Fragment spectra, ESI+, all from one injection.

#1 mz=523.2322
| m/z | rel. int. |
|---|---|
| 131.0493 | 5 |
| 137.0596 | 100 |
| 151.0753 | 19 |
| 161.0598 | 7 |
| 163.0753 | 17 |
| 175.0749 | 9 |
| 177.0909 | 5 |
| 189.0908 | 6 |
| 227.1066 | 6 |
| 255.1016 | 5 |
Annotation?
Fragments: 163.0753 C10H11O2+, 151.0753 C9H11O2+, 137.0596 C8H9O2+. C30H35O8+; most likely C30H34O8 as [M+H]+. No structure assigned. It comes off at 563 s.

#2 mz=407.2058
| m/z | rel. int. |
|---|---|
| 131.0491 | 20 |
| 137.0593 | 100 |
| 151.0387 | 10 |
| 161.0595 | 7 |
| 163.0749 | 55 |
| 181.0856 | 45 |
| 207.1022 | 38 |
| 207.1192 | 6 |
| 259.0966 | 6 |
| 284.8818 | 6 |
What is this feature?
C22H31O7+; most likely C22H30O7 as [M+H]+. No structure assigned. It comes off at 569 s.
Possible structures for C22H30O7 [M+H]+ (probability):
COc1cc(CCC(O)CC(O)CCc2cc(OC)c(O)c(OC)c2)ccc1O 0.10
COc1cc(CC(CO)C(CO)Cc2cc(OC)c(OC)c(OC)c2)ccc1O (in silico) 0.07
not listed 0.83

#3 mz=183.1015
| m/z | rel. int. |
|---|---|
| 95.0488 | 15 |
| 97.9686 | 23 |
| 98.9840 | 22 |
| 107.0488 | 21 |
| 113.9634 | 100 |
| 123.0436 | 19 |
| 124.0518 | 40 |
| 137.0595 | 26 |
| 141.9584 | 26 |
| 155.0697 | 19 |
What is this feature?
Losses from the precursor: C2H4 to 155.0697, C2H6O to 137.0595. Best ion formula, uncertain: C10H15O3+. It comes off at 574 s.

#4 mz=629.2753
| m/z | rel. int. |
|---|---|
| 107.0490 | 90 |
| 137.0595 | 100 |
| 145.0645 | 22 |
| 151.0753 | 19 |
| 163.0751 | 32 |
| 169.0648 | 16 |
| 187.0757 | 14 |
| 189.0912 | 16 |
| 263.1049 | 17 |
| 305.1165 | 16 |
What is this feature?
By mass alone: 151.0753 C9H11O2+, 107.0490 C7H7O+. Formula candidates: C37H41O9+ 0.12. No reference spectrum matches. It comes off at 536 s.

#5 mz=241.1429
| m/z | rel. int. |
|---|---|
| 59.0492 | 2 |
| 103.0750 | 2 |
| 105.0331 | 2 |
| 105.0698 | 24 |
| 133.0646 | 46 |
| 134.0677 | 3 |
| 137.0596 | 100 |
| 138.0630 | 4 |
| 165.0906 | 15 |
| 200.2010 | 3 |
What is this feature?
C13H21O4+; most likely C13H20O4 as [M+H]+. No structure assigned. It comes off at 529 s.

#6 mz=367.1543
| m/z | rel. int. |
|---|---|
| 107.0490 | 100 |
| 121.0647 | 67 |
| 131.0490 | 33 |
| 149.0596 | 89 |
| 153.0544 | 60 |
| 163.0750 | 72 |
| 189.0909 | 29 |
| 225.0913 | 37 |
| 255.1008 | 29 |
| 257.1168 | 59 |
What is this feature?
Best ion formula, uncertain: C22H23O5+. Another ion of the same compound would help confirm this. It comes off at 527 s.

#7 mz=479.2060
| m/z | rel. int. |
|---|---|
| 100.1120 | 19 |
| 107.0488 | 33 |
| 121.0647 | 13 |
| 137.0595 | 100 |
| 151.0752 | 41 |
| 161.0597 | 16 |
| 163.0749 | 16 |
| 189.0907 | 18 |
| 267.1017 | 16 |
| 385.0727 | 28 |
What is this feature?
Fragment formulas: 151.0752 C9H11O2+, 137.0595 C8H9O2+, 107.0488 C7H7O+. Best ion formula, uncertain: C28H31O7+. It comes off at 530 s.

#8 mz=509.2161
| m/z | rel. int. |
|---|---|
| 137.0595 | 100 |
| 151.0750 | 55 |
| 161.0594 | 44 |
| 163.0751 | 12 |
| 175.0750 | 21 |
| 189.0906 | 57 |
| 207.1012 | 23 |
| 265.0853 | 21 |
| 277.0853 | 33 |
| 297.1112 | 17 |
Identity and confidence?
C29H33O8+; most likely C29H32O8 as [M+H]+. No structure assigned. It comes off at 532 s.

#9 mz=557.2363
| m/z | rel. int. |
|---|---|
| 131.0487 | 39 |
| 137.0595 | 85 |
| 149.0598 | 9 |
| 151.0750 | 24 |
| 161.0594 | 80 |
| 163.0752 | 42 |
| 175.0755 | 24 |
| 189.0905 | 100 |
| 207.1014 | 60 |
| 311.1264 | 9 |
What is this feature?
Fragment formulas: 207.1014 C12H15O3+, 189.0905 C12H13O2+, 161.0594 C10H9O2+, 137.0595 C8H9O2+. Best ion formula, uncertain: C30H37O10+. It comes off at 536 s.
Possible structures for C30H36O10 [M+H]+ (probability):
COc1cc(CC2COC(c3ccc(OC(CO)C(O)c4ccc(O)c(OC)c4)c(OC)c3)C2CO)ccc1O 0.35
not listed 0.65

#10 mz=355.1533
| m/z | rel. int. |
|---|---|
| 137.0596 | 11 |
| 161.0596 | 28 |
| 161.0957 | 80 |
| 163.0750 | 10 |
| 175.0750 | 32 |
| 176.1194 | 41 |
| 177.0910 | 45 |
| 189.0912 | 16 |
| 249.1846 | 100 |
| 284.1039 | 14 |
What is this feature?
Best ion formula, uncertain: C21H23O5+. It comes off at 542 s.

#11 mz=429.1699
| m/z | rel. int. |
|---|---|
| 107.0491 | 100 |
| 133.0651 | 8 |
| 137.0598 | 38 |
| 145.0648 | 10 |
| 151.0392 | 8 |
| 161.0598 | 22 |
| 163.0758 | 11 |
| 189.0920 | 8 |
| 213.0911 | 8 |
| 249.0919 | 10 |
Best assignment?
By mass alone: 137.0598 C8H9O2+, 107.0491 C7H7O+. No formula scored well. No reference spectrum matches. It comes off at 536 s.

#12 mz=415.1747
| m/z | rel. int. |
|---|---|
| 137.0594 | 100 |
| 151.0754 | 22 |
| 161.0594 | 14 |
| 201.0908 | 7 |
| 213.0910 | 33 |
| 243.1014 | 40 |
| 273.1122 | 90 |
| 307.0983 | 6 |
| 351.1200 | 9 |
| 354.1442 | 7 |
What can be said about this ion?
C23H27O7+; most likely C23H26O7 as [M+H]+. No structure assigned. It comes off at 544 s.

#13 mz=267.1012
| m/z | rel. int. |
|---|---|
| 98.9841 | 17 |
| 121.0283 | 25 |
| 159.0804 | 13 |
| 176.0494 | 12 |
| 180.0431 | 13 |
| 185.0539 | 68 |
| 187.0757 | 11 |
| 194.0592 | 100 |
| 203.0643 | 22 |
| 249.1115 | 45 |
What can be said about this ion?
Best ion formula, uncertain: C17H15O3+. Much of the strong signal is not assigned to this ion. It comes off at 524 s.

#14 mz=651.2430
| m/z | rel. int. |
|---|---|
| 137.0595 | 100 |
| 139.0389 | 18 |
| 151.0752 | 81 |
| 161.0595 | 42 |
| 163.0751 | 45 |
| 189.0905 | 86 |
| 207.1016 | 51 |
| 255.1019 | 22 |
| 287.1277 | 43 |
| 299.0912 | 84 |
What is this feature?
Formula candidates: C35H39O12+ 0.70. The first would be C35H38O12 as [M+H]+. Under C35H39O12+: main product ions: 299.0912 C17H15O5+, 207.1016 C12H15O3+, 189.0905 C12H13O2+, 163.0751 C10H11O2+, 151.0752 C9H11O2+, 137.0595 C8H9O2+. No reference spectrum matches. It comes off at 546 s.

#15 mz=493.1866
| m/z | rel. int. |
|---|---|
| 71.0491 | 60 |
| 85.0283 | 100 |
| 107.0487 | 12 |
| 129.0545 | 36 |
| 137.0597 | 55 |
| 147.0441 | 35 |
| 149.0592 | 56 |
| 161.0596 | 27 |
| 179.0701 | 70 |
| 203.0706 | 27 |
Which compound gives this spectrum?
By mass alone: 137.0597 C8H9O2+, 129.0545 C6H9O3+, 107.0487 C7H7O+, 85.0283 C4H5O2+, 71.0491 C4H7O+. Formula candidates: C28H29O8+ 0.13. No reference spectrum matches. It comes off at 554 s.

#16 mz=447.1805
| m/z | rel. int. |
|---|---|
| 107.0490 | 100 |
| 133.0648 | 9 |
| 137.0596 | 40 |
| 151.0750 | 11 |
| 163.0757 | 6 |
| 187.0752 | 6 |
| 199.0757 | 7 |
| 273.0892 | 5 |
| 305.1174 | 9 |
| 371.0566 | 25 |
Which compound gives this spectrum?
By mass alone: 107.0490 C7H7O+. Formula candidates: C27H27O6+ 0.30. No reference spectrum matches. It comes off at 534 s.

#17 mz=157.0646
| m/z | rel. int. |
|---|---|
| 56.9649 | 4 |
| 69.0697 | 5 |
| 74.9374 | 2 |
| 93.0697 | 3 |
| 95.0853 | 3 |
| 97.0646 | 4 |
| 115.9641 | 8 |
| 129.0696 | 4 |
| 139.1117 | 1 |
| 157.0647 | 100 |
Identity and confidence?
Losses from the precursor: CO to 129.0696. Best ion formula, uncertain: C11H9O+. It comes off at 536 s.

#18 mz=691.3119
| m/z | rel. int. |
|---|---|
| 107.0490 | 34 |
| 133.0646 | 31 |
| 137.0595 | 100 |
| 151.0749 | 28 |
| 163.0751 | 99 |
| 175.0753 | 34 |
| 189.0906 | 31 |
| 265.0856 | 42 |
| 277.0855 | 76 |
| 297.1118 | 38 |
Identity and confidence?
By mass alone: 107.0490 C7H7O+. Formula candidates: C39H47O11+ 0.15. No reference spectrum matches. It comes off at 527 s.

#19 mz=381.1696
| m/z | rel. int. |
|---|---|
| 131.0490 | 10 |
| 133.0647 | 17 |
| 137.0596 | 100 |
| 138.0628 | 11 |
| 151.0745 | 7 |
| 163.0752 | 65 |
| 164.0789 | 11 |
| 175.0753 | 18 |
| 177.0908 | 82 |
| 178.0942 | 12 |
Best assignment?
C23H25O5+; most likely C23H24O5 as [M+H]+. No structure assigned. It comes off at 563 s.

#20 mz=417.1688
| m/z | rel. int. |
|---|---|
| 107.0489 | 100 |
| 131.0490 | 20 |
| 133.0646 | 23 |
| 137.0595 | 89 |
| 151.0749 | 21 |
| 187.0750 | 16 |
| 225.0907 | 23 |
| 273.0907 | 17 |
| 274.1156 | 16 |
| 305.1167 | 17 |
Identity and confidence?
Fragment formulas: 137.0595 C8H9O2+, 107.0489 C7H7O+. Best ion formula, uncertain: C26H25O5+. It comes off at 536 s.

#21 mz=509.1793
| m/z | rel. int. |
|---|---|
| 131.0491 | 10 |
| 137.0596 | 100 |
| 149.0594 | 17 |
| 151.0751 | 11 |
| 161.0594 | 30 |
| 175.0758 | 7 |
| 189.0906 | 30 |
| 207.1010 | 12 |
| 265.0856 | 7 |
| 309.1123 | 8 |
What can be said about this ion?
Best ion formula, uncertain: C28H29O9+. It comes off at 578 s.

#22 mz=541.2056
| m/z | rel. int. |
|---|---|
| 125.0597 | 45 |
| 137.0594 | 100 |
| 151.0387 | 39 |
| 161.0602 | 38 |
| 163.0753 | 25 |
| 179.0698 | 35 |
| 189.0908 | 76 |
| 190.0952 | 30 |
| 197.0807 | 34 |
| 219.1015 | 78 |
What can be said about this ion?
Main product ions: 219.1015 C13H15O3+, 189.0908 C12H13O2+, 137.0594 C8H9O2+, 125.0597 C7H9O2+. Best ion formula, uncertain: C29H33O10+. It comes off at 547 s.

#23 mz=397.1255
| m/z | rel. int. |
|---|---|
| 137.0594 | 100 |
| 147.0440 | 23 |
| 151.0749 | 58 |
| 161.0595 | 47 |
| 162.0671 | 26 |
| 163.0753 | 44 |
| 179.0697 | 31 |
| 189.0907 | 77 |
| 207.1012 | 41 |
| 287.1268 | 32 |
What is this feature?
C20H22NaO7+; most likely C20H22O7 as [M+Na]+. No structure assigned. It comes off at 548 s.
Possible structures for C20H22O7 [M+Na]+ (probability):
Nortrachelogenin, COc1cc(CC2COC(=O)C2(O)Cc2ccc(O)c(OC)c2)ccc1O 0.10
not listed 0.90

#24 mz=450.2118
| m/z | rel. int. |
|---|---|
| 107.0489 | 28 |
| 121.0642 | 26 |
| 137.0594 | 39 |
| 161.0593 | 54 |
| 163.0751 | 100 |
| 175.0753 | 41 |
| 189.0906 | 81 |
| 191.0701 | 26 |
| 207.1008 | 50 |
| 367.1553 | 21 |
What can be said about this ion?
Fragment formulas: 207.1008 C12H15O3+, 189.0906 C12H13O2+, 175.0753 C11H11O2+, 163.0751 C10H11O2+, 161.0593 C10H9O2+, 137.0594 C8H9O2+. C23H32NO8+; most likely C23H28O8 as [M+NH4]+. No structure assigned. It comes off at 575 s.

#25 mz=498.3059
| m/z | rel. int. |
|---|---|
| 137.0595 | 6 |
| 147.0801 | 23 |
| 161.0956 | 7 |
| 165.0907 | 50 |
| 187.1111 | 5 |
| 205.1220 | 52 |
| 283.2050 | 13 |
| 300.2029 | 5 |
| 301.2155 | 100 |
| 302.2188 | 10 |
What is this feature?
Assigned ions: 301.2155 C20H29O2+, 205.1220 C13H17O2+, 165.0907 C10H13O2+, 161.0956 C11H13O+, 147.0801 C10H11O+, 137.0595 C8H9O2+. C26H44NO8+; most likely C26H40O8 as [M+NH4]+. No structure assigned. It comes off at 575 s.

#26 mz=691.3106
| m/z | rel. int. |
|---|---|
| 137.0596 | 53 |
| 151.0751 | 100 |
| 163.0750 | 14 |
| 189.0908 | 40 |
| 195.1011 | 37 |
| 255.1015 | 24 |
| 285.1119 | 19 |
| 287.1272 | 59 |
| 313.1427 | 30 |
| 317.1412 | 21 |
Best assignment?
Formula candidates: C39H47O11+ 0.62. The first would be C39H46O11 as [M+H]+. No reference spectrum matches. It comes off at 573 s.

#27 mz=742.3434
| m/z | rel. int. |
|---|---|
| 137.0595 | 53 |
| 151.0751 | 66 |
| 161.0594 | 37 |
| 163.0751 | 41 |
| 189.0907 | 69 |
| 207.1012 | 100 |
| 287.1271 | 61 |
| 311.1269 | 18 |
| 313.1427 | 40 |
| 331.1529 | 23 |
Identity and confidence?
Formula candidates: C39H52NO13+ 0.28. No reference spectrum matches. It comes off at 535 s.

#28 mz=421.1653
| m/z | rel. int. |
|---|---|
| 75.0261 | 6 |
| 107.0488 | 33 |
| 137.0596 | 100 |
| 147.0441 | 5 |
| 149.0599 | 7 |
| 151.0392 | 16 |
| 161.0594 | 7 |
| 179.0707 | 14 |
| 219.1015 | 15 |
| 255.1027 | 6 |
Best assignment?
By mass alone: 107.0488 C7H7O+. No formula scored well. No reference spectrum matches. It comes off at 546 s.

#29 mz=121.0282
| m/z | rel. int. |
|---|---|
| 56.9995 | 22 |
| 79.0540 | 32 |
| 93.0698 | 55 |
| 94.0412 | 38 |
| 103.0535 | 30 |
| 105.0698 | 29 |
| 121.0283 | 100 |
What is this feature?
Best ion formula, uncertain: C7H5O2+. It comes off at 570 s.

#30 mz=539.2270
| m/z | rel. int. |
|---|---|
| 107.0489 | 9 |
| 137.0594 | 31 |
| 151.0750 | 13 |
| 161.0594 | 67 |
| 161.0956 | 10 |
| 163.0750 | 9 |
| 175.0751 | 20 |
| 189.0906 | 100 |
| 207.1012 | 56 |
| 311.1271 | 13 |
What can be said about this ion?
Best ion formula, uncertain: C30H35O9+. It comes off at 537 s.
Possible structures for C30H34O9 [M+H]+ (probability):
COc1cc(C2Oc3c(OC)cc(C4Oc5c(OC)cc(CCCO)cc5C4CO)cc3C2CO)ccc1O 0.10
COc1cc(C(Oc2ccc(C=CCO)cc2OC)C(CO)Oc2ccc(C=CCO)cc2OC)ccc1O 0.10
not listed 0.80

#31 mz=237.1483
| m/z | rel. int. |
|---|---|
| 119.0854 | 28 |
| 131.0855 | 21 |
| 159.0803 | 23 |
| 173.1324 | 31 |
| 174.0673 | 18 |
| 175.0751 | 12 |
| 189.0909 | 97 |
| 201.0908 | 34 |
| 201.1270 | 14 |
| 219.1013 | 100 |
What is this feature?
Losses from the precursor: 2 H2O to 201.1270, CH2O2 + H2O to 173.1324. C14H21O3+; most likely C14H20O3 as [M+H]+. No structure assigned. It comes off at 544 s.

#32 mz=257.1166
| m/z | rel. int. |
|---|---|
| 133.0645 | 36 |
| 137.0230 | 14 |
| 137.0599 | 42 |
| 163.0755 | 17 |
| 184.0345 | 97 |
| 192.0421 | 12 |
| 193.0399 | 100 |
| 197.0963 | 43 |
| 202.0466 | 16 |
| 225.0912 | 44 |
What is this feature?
Losses from the precursor: CH4O to 225.0912, C2H4O2 to 197.0963. By mass alone: 137.0599 C8H9O2+. No formula scored well. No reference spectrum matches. It comes off at 526 s.

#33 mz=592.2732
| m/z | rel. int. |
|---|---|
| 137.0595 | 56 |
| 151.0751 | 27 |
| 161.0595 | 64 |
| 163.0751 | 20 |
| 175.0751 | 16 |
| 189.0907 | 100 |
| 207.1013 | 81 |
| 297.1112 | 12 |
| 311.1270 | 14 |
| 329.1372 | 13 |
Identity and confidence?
Main product ions: 207.1013 C12H15O3+, 189.0907 C12H13O2+, 161.0595 C10H9O2+. [M+NH4]+ of C30H38O11; a weak lead is COc1cc(C(O)C(CO)Oc2ccc(C(O)C(CO)Oc3ccc(CCCO)cc3OC)cc2OC)ccc1O or something close to it. It comes off at 535 s.
Possible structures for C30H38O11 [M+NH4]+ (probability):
COc1cc(C(O)C(CO)Oc2ccc(C(O)C(CO)Oc3ccc(CCCO)cc3OC)cc2OC)ccc1O 0.20
not listed 0.80

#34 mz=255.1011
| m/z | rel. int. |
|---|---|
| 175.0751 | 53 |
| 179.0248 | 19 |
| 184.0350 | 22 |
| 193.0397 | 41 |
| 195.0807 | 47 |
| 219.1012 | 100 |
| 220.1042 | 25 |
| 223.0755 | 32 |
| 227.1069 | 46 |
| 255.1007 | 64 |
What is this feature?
Losses from the precursor: CO to 227.1069, CH4O to 223.0755, C2H4O2 to 195.0807. Composition C16H15O3+; not identified further. It comes off at 573 s.

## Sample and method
Organisms in the study include: Aspergillaceae sp., Meruliaceae sp.
MS platform: Q Exactive Plus
Study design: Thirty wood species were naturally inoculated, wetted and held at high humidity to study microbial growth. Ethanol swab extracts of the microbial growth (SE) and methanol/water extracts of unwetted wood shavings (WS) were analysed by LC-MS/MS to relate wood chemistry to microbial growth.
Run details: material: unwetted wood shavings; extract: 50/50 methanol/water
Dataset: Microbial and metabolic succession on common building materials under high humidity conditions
